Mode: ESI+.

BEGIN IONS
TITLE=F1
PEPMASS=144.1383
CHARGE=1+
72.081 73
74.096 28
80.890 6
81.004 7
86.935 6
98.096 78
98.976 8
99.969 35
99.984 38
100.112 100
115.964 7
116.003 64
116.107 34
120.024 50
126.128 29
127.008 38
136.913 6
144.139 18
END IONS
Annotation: Ion C8H18NO+, likely [M+H]+ of C8H17NO; structure open. RT 122 s.

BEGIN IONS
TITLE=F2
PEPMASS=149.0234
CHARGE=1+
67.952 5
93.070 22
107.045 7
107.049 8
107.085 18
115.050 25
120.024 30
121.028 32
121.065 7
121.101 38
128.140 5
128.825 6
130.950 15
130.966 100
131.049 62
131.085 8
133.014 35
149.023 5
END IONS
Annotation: Ion formula probably C8H5O3+. This spectrum alone may not be enough to confirm it. Some main peaks are unassigned, so the spectrum may be mixed. RT 160 s.

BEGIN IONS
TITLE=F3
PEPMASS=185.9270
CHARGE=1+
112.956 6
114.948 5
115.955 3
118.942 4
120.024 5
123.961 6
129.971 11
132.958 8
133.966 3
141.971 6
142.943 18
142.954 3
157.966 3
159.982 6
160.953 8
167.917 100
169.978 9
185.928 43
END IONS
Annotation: Reads as inorganic or metal-containing ion. RT 192 s.

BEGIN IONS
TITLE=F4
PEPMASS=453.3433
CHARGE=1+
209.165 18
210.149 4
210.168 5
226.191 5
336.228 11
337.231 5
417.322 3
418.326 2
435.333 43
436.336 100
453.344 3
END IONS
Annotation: Composition C24H45N4O4+; not identified further. Some main peaks are unassigned, so the spectrum may be mixed. RT 68 s.

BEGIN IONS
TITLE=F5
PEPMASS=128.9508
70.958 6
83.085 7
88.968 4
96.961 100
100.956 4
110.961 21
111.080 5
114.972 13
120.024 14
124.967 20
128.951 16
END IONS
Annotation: Reads as inorganic or metal-containing ion. RT 146 s.

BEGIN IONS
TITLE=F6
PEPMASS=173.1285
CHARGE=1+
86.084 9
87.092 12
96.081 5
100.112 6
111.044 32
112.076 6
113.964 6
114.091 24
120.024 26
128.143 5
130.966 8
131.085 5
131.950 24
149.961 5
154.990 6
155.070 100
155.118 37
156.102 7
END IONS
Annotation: Ion C8H17N2O2+, likely [M+H]+ of C8H16N2O2; structure open. Some main peaks are unassigned, so the spectrum may be mixed. RT 121 s.

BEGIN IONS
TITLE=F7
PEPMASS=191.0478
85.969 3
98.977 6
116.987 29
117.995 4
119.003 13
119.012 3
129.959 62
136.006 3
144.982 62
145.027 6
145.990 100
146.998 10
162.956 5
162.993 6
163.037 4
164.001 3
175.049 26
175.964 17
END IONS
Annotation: Reads as metal adduct ion. RT 59 s.

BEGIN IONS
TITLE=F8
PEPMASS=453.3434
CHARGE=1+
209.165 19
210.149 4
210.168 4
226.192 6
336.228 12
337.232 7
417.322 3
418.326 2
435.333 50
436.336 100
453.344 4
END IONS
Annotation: Composition C24H45N4O4+; not identified further. Some main peaks are unassigned, so the spectrum may be mixed. RT 34 s.

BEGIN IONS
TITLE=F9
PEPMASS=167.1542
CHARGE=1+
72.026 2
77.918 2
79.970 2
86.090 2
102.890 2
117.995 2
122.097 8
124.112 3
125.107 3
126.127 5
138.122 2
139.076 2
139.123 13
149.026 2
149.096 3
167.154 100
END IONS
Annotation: Ion formula probably C10H19N2+. RT 47 s.

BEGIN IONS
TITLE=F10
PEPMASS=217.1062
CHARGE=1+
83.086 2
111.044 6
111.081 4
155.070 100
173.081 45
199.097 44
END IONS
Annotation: Ion formula probably C10H17O5+. This spectrum alone may not be enough to confirm it. RT 191 s.
Chance of each structure: bis(2-hydroxyethyl) hexanedioate, O=C(CCCCC(=O)OCCO)OCCO as [M+H-H2O]+, p=0.10 | Lactone G (AA-DEG), O=C1CCCCC(=O)OCCOCCO1 as [M+H]+, p=0.10 | 6-[2-(2-hydroxyethoxy)ethoxy]-6-oxohexanoic acid, O=C(O)CCCCC(=O)OCCOCCO as [M+H-H2O]+, p=0.07 | none of these, p=0.73

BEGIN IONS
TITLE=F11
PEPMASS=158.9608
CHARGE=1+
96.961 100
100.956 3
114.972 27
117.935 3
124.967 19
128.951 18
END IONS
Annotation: Reads as inorganic or metal-containing ion. RT 200 s.

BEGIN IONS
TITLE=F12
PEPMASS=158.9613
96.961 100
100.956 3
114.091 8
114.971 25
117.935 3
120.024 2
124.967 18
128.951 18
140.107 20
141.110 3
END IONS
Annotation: Reads as inorganic or metal-containing ion. RT 130 s.

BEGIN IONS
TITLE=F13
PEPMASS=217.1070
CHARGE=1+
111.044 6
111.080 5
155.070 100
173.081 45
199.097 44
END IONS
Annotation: Ion formula probably C10H17O5+. This spectrum alone may not be enough to confirm it. RT 151 s.
Chance of each structure: bis(2-hydroxyethyl) hexanedioate, O=C(CCCCC(=O)OCCO)OCCO as [M+H-H2O]+, p=0.10 | Lactone G (AA-DEG), O=C1CCCCC(=O)OCCOCCO1 as [M+H]+, p=0.10 | 6-[2-(2-hydroxyethoxy)ethoxy]-6-oxohexanoic acid, O=C(O)CCCCC(=O)OCCOCCO as [M+H-H2O]+, p=0.07 | none of these, p=0.73

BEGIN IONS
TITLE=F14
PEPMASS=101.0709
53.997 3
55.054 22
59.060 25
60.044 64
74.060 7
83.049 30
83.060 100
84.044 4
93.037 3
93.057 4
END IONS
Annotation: Ion formula probably C4H9N2O+. RT 171 s.

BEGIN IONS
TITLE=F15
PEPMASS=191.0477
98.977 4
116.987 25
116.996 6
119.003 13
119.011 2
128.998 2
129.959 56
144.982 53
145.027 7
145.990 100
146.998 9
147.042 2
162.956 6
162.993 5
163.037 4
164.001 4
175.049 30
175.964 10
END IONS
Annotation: Reads as metal adduct ion. RT 91 s.

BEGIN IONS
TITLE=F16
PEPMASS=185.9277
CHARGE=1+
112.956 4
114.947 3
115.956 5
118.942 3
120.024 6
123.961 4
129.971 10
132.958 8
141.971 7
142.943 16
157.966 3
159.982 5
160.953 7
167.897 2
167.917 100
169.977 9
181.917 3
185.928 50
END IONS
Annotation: Reads as inorganic or metal-containing ion. RT 156 s.

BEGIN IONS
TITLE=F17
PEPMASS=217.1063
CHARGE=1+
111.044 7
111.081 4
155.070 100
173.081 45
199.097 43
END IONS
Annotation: Ion formula probably C10H17O5+. This spectrum alone may not be enough to confirm it. RT 226 s.
Chance of each structure: bis(2-hydroxyethyl) hexanedioate, O=C(CCCCC(=O)OCCO)OCCO as [M+H-H2O]+, p=0.10 | Lactone G (AA-DEG), O=C1CCCCC(=O)OCCOCCO1 as [M+H]+, p=0.10 | 6-[2-(2-hydroxyethoxy)ethoxy]-6-oxohexanoic acid, O=C(O)CCCCC(=O)OCCOCCO as [M+H-H2O]+, p=0.07 | none of these, p=0.73

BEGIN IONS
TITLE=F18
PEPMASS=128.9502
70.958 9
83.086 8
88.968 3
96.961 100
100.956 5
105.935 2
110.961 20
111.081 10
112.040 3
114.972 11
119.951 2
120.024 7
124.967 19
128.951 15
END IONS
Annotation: Reads as inorganic or metal-containing ion. RT 186 s.

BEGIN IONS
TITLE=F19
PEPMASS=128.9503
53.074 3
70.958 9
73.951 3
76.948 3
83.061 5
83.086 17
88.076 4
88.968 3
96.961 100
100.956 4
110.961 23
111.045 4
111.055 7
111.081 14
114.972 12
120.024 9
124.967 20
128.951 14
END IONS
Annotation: Reads as inorganic or metal-containing ion. RT 222 s.

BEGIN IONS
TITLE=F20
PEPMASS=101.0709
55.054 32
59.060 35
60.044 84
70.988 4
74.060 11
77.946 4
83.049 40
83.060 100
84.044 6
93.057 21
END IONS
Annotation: Ion formula probably C4H9N2O+. RT 137 s.

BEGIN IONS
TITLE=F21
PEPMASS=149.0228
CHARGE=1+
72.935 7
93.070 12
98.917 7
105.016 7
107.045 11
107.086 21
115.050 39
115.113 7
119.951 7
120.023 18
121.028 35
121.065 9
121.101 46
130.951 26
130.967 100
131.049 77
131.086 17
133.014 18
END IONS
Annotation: Ion formula probably C8H5O3+. This spectrum alone may not be enough to confirm it. Some main peaks are unassigned, so the spectrum may be mixed. RT 195 s.

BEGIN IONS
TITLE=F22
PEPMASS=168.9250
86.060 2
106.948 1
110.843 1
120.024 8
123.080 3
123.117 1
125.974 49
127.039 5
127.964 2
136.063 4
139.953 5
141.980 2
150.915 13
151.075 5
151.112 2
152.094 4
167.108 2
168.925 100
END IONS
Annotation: Reads as iron adduct ion (FeCH5O4S+). This scan alone may not settle the call. RT 159 s.

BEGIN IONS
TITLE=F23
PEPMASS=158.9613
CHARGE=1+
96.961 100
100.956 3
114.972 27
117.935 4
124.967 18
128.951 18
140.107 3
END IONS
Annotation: Reads as inorganic or metal-containing ion. RT 164 s.

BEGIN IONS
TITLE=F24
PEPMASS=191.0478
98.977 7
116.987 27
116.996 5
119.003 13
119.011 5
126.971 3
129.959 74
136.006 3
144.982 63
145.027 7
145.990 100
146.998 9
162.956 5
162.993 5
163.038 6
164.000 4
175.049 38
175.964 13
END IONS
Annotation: Reads as metal adduct ion. RT 23 s.

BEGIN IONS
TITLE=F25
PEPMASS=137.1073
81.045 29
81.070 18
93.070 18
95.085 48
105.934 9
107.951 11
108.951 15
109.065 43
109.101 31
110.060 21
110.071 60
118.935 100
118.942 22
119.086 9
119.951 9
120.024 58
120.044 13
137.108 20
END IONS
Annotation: Ion formula probably C8H13N2+. Some main peaks are unassigned, so the spectrum may be mixed. RT 161 s.

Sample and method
Source given for the study: environmental samples
Mass spectrometer: LTQ Orbitrap Velos Pro
Setting: Laurel stream
Material: stream water
Health: hydraulic fracturing impacted
Microcosm type: abiotic
Time: day 14
Treatment: DBNPA biocide
Data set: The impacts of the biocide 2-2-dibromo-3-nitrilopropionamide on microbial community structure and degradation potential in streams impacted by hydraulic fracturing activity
